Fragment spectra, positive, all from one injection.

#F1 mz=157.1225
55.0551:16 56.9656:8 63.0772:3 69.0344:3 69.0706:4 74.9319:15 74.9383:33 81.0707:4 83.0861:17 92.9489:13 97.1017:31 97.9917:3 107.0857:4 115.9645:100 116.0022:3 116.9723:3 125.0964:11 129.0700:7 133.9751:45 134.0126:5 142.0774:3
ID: Ion formula C9H17O2+; adduct and structure open. Another ion of the same compound would help confirm this. Some main peaks are unassigned, so the spectrum may be mixed. Eluted at 251 s.

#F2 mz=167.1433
55.0551:15[C4H7+] 56.9656:2 57.0344:9[C3H5O+] 57.0708:4[C4H9+] 67.0550:13[C5H7+] 69.0707:43[C5H9+] 71.0499:10[C4H7O+] 79.0550:6[C6H7+] 81.0706:27[C6H9+] 83.0498:5[C5H7O+] 83.0862:42[C6H11+] 84.9604:100 85.0655:7[C5H9O+] 93.0705:29[C7H9+] 95.0861:21[C7H11+] 97.0653:14[C6H9O+] 97.1017:7[C7H13+] 102.9708:27 107.0861:29[C8H11+] 109.1017:18[C8H13+] 111.0809:16[C7H11O+] 120.9813:17 121.1015:18 123.1171:12 125.0965:6[C8H13O+] 125.9865:3 138.9914:2 143.9970:8 149.0234:5 149.1327:72[C11H17+] 167.1433:94[C11H19O+ precursor]
ID: Ion formula C11H19O+; adduct and structure open. Estimated probability 1.00. Eluted at 256 s.

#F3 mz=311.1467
67.0552:2[C5H7+] 69.0707:1[C5H9+] 79.0547:2[C6H7+] 81.0706:3[C6H9+] 83.0861:1[C6H11+] 84.0815:1 93.0705:2[C7H9+] 95.0861:2[C7H11+] 97.0656:1[C6H9O+] 108.0450:4 109.1018:2[C8H13+] 119.0863:1[C9H11+] 121.1023:2 123.1174:2 125.0960:2[C8H13O+] 139.1554:1 156.0118:6 156.0767:7 218.0238:1 223.1306:12[C11H20NaO3+] 245.1042:2 275.2014:2 279.1196:3 293.2169:2 311.1474:100[C14H24NaO6+ precursor]
ID: Tentative composition C14H24NaO6+. The call may need more than this one scan. Estimated probability 0.77. Eluted at 261 s.

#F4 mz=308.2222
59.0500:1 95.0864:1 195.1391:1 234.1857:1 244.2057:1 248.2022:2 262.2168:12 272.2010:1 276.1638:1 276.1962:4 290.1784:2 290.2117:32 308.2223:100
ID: C18H30NO3+; most likely C18H29NO3 as [M+H]+. No structure assigned. Eluted at 264 s.

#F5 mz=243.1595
67.0551:13[C5H7+] 69.0706:12[C5H9+] 73.0291:7[C3H5O2+] 81.0706:31[C6H9+] 83.0863:12[C6H11+] 84.9605:5 91.0550:9[C7H7+] 93.0707:14[C7H9+] 95.0862:40[C7H11+] 97.0653:12[C6H9O+] 97.1020:8[C7H13+] 105.0704:33[C8H9+] 107.0863:8[C8H11+] 109.1017:6[C8H13+] 111.0810:5[C7H11O+] 119.0859:22[C9H11+] 121.1013:13 123.0809:13[C8H11O+] 133.1014:22[C10H13+] 135.1172:17[C10H15+] 137.1330:22[C10H17+] 147.1169:10[C11H15+] 159.1173:8[C12H15+] 161.1327:100[C12H17+] 164.9724:5 170.9257:5 171.1173:26[C13H15+] 179.1437:60[C12H19O+] 189.1281:29[C13H17O+] 197.1330:5 207.1379:12 225.1474:9 243.1590:98[C13H23O4+ precursor]
ID: Tentatively the lipid FA 13:2;O2 (C13H22O4, [M+H]+). Estimated probability 0.51. Eluted at 270 s.

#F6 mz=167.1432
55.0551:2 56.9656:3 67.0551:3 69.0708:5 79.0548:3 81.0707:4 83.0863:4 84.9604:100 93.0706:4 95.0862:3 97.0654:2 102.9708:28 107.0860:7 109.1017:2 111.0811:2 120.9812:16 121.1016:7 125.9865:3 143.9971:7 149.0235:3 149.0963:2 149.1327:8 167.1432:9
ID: Ion formula C11H19O+; adduct and structure open. Some main peaks are unassigned, so the spectrum may be mixed. Eluted at 277 s.

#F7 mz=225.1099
50.9952:3 55.0549:4[C4H7+] 67.0552:5[C5H7+] 69.0705:6[C5H9+] 71.0499:7[C4H7O+] 72.0192:3 79.0550:4[C6H7+] 81.0707:11[C6H9+] 83.0867:5[C6H11+] 85.0654:5[C5H9O+] 88.9193:4 91.0552:4[C7H7+] 95.0862:7[C7H11+] 101.9506:5 109.1016:6[C8H13+] 115.9068:4 133.1014:7[C10H13+] 147.1166:6 160.9875:6 161.1322:5 174.2005:4 175.1119:4 189.1644:5 225.1100:100[C10H18NaO4+ precursor]
ID: Tentative composition C10H18NaO4+. Estimated probability 0.71. Eluted at 280 s.
Candidates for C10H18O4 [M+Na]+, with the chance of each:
- Sebacic acid, O=C(O)CCCCCCCCC(=O)O: 0.34
- something else: 0.66

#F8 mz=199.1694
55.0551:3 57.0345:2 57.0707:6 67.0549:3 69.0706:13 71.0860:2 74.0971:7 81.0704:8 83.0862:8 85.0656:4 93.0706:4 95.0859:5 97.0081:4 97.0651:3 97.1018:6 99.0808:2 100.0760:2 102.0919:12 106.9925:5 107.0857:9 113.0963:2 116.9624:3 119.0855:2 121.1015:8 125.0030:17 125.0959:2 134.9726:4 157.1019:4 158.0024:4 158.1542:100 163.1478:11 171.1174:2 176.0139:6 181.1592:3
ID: C12H23O2+; most likely C12H22O2 as [M+H]+. No structure assigned. Some main peaks are unassigned, so the spectrum may be mixed. Eluted at 281 s.

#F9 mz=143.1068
55.0187:12[C3H3O+] 55.0551:5[C4H7+] 60.9586:3 73.0292:100[C3H5O2+] 79.0186:7 88.0238:4 97.0082:8 120.0240:33 143.1068:4[C8H15O2+ precursor]
ID: C8H15O2+; most likely C8H14O2 as [M+H]+. No structure assigned. Estimated probability 0.85. Eluted at 284 s.

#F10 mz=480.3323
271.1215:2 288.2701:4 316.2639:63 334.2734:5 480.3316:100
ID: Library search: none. Candidate ion formulas, none certain: C27H46NO6+, score 0.82. Top candidate: [M+H]+ of C27H45NO6. If C27H46NO6+: assigned ions: 316.2639 C21H34NO+, 288.2701 C20H34N+. Eluted at 285 s.

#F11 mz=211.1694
55.0551:30[C4H7+] 57.0708:7[C4H9+] 67.0550:40[C5H7+] 69.0707:34[C5H9+] 71.0500:12[C4H7O+] 79.0548:10[C6H7+] 81.0706:54[C6H9+] 83.0501:6[C5H7O+] 83.0862:49[C6H11+] 85.0654:9[C5H9O+] 91.0547:14[C7H7+] 93.0704:24[C7H9+] 95.0861:100[C7H11+] 97.0654:26[C6H9O+] 97.1017:29[C7H13+] 99.0813:7[C6H11O+] 105.0703:16[C8H9+] 107.0860:18[C8H11+] 109.1016:63[C8H13+] 111.0808:11[C7H11O+] 115.0758:3 119.0858:32 121.1020:8 123.0813:6[C8H11O+] 123.1174:4 125.0965:4[C8H13O+] 133.1015:37[C10H13+] 135.1170:9[C10H15+] 137.0963:10[C9H13O+] 147.1169:18[C11H15+] 149.1327:15[C11H17+] 151.1125:5[C10H15O+] 151.1482:15[C11H19+] 175.1484:68[C13H19+] 193.1589:25[C13H21O+] 211.1691:24[C13H23O2+ precursor]
ID: Probably FA 13:1;O, C13H24O3, as [M+H-H2O]+. Estimated probability 0.74. Eluted at 286 s.

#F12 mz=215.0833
57.0707:42[C4H9+] 91.0549:5[C7H7+] 95.0497:28 141.0101:2 159.0208:100[C6H8O3P+] 187.1124:2 215.0831:3[C10H16O3P+ precursor]
ID: C10H16O3P+; most likely C10H15O3P as [M+H]+. No structure assigned. Estimated probability 0.83. Eluted at 289 s.
Candidates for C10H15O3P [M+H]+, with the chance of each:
- tert-butyl(phenoxy)phosphinic acid, CC(C)(C)P(=O)(O)Oc1ccccc1: 0.16
- (2-tert-butylphenyl) dihydrogen phosphite, CC(C)(C)c1ccccc1OP(O)O: 0.04
- something else: 0.80

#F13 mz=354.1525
81.0706:7[C6H9+] 123.1171:20 140.0447:2 145.0495:8[C6H9O4+] 185.0422:100[C6H10NaO5+] 307.1517:59 309.1305:3 331.1801:3 354.1530:41[C15H25NNaO7+ precursor]
ID: Tentative composition C15H25NNaO7+. Estimated probability 0.51. Eluted at 289 s.

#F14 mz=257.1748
55.0551:8[C4H7+] 57.0707:6[C4H9+] 67.0550:14[C5H7+] 69.0707:12[C5H9+] 81.0706:24[C6H9+] 83.0862:15[C6H11+] 85.0654:5[C5H9O+] 91.0548:11[C7H7+] 93.0706:23[C7H9+] 95.0862:29[C7H11+] 97.0655:12[C6H9O+] 97.1019:9[C7H13+] 105.0704:8[C8H9+] 107.0859:13[C8H11+] 109.1015:20[C8H13+] 111.0809:12[C7H11O+] 119.0861:44[C9H11+] 121.1017:13 123.0809:20[C8H11O+] 133.1018:19[C10H13+] 135.1171:9[C10H15+] 137.0963:26[C9H13O+] 147.1169:13[C11H15+] 149.1328:6[C11H17+] 151.1484:15[C11H19+] 159.0206:5 159.1168:7[C12H15+] 161.1331:7[C12H17+] 175.1485:83[C13H19+] 185.1326:21[C14H17+] 193.1585:39 203.1441:21[C14H19O+] 221.1541:31[C14H21O2+] 239.1433:7 239.1649:8[C14H23O3+] 257.1746:100[C14H25O4+ precursor]
ID: C14H25O4+; most likely C14H24O4 as [M+H]+. No structure assigned. Class: Fatty Acyls. Estimated probability 0.95. Eluted at 294 s.

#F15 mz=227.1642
55.0551:49[C4H7+] 57.0707:42[C4H9+] 67.0550:40[C5H7+] 69.0707:69[C5H9+] 71.0499:11[C4H7O+] 71.0863:15[C5H11+] 73.0657:6[C4H9O+] 79.0550:26[C6H7+] 81.0706:94[C6H9+] 83.0499:11[C5H7O+] 83.0862:100[C6H11+] 85.0655:7[C5H9O+] 85.1020:14[C6H13+] 91.0548:9[C7H7+] 93.0705:50[C7H9+] 95.0861:84[C7H11+] 97.0655:30[C6H9O+] 97.1018:69[C7H13+] 105.0705:7[C8H9+] 107.0861:77[C8H11+] 109.1018:22[C8H13+] 111.0810:25[C7H11O+] 119.0858:6[C9H11+] 121.1015:49 123.1172:9 125.0964:22[C8H13O+] 131.0857:27[C10H11+] 135.1170:16[C10H15+] 139.1120:14[C9H15O+] 145.1016:9[C11H13+] 147.1176:8[C11H15+] 149.1331:14[C11H17+] 163.1482:80[C12H19+] 173.1330:26[C13H17+] 181.1597:17[C12H21O+] 227.1627:8[C13H23O3+ precursor]
ID: Tentatively Brassylic acid, O=C(O)CCCCCCCCCCCC(=O)O or a related isomer (C13H24O4, [M+H-H2O]+). Estimated probability 0.65. Eluted at 296 s.
Candidates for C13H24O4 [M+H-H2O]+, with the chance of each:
- Brassylic acid, O=C(O)CCCCCCCCCCCC(=O)O: 0.65
- something else: 0.35

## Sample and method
Sample origin: Homo sapiens
MS platform: Q Exactive
Run details: material: cerebrospinal fluid; extract: methanol-water (4:1); clinical group: healthy; method: C18 reverse phase, positive mode, Q Exactive
Title: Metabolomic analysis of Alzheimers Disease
